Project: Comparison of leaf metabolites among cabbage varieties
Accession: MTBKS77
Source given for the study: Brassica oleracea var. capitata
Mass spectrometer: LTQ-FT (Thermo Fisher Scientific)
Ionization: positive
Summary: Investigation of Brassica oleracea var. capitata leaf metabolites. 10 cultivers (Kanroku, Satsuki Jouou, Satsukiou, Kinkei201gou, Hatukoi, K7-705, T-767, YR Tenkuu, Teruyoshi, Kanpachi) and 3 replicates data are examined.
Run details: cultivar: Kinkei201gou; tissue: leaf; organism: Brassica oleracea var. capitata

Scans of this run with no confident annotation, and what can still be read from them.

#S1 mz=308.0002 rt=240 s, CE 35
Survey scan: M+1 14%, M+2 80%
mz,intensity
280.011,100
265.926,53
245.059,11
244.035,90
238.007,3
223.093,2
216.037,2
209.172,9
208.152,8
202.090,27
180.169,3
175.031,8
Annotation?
Reads as inorganic or metal-containing ion. This scan alone may not settle the call. Estimated probability 0.78.

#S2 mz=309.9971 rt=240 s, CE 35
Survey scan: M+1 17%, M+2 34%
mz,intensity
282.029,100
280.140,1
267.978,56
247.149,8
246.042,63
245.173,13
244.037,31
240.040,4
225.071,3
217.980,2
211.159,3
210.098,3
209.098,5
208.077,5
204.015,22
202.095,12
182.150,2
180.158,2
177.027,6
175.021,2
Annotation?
Reads as inorganic or metal-containing ion. This scan alone may not settle the call. Estimated probability 0.78.

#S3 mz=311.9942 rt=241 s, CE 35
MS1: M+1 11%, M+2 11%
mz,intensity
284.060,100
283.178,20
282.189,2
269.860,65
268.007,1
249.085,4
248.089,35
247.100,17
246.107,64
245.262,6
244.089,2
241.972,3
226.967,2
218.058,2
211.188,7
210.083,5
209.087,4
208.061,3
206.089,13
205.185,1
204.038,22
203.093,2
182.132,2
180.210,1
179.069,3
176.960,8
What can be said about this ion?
Reads as inorganic or metal-containing ion. This scan alone may not settle the call. Estimated probability 0.78.

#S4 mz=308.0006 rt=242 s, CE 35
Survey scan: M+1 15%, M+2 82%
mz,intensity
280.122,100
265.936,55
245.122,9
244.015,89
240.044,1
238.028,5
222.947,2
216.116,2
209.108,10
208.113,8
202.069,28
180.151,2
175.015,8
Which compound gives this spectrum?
Reads as inorganic or metal-containing ion. This scan alone may not settle the call. Estimated probability 0.78.

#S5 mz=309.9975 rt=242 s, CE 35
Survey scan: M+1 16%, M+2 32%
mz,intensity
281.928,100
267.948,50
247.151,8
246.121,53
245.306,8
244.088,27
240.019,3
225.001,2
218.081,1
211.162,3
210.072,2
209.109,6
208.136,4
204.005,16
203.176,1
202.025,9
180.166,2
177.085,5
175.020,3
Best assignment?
Reads as inorganic or metal-containing ion. This scan alone may not settle the call. Estimated probability 0.78.

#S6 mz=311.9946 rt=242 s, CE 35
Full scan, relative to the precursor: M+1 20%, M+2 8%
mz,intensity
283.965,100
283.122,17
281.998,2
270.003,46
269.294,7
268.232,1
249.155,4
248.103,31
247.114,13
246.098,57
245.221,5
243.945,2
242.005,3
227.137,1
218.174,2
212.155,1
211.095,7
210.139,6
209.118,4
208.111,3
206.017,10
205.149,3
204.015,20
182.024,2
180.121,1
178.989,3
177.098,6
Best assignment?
Reads as inorganic or metal-containing ion. This scan alone may not settle the call. Estimated probability 0.78.

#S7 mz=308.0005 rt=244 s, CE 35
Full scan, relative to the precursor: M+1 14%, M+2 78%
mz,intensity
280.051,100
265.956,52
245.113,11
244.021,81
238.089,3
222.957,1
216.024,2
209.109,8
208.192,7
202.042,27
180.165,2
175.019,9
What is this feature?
Reads as inorganic or metal-containing ion. This scan alone may not settle the call. Estimated probability 0.78.

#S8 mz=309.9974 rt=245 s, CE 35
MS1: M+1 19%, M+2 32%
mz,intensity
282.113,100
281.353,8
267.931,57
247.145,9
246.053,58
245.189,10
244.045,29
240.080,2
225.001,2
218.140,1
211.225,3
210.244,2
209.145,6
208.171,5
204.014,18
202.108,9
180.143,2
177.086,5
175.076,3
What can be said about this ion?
Reads as inorganic or metal-containing ion. This scan alone may not settle the call. Estimated probability 0.78.

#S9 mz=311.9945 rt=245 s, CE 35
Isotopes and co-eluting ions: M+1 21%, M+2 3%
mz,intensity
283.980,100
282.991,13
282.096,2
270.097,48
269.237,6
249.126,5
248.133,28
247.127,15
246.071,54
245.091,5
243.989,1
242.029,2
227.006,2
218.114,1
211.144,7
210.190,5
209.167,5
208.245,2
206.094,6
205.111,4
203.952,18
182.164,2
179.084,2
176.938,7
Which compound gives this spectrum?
Reads as inorganic or metal-containing ion. This scan alone may not settle the call. Estimated probability 0.78.

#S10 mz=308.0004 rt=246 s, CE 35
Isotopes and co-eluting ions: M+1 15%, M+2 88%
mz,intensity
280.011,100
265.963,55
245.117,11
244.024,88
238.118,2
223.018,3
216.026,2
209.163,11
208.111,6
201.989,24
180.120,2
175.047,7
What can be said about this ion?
Reads as inorganic or metal-containing ion. This scan alone may not settle the call. Estimated probability 0.78.

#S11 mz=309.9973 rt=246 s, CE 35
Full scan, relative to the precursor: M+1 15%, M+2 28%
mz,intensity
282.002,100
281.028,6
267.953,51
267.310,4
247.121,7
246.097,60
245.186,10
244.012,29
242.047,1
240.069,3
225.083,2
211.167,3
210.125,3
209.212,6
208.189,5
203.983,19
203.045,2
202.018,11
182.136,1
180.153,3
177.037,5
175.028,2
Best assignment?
Reads as inorganic or metal-containing ion. This scan alone may not settle the call. Estimated probability 0.78.

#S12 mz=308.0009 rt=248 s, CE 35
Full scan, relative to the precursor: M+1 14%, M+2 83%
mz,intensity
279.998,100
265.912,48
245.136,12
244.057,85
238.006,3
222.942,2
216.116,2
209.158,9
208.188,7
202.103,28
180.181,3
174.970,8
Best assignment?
Reads as inorganic or metal-containing ion. This scan alone may not settle the call. Estimated probability 0.78.

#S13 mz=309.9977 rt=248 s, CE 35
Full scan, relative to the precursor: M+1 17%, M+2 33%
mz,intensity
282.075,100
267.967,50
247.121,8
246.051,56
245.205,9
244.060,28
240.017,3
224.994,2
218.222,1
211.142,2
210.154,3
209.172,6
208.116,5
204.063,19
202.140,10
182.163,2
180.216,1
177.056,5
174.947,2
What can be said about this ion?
Reads as inorganic or metal-containing ion. This scan alone may not settle the call. Estimated probability 0.78.

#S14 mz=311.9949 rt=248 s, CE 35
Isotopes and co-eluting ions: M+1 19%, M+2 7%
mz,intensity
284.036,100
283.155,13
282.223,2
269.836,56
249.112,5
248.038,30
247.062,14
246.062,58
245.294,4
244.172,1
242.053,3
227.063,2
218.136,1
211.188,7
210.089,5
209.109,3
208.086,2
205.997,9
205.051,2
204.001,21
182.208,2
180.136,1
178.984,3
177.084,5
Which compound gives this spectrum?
Reads as inorganic or metal-containing ion. This scan alone may not settle the call. Estimated probability 0.78.

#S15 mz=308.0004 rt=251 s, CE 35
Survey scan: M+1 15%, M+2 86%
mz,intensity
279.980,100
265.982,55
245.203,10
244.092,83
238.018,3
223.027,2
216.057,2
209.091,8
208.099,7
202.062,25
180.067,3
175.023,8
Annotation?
Reads as inorganic or metal-containing ion. Estimated probability 0.80.

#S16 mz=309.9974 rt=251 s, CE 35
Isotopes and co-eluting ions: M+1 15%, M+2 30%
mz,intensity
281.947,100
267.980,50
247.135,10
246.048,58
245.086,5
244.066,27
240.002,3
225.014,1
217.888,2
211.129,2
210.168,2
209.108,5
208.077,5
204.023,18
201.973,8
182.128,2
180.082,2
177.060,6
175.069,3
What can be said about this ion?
Reads as inorganic or metal-containing ion. This scan alone may not settle the call. Estimated probability 0.78.
